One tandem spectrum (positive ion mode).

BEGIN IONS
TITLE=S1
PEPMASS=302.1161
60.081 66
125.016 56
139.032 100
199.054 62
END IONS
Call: Ion formula probably C12H20N3O4S+. This scan alone may not settle the call. RT = 297 s Energy setting: 50.
Peak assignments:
- 60.081 C3H10N+
- 125.016 C5H5N2S+
- 139.032 C6H7N2S+
- 199.054 C8H11N2O2S+

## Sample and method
Source: Homo sapiens (uninfected)
MS platform: Thermo Orbitrap Exploris 240
Sample metadata: time: 12 h; dose: 41 µM; health: uninfected; material: red blood cells; chromatography: HILIC; Atlantis Premier BEH Z-HILIC (100 x 2.1mm, 1.7um)
Data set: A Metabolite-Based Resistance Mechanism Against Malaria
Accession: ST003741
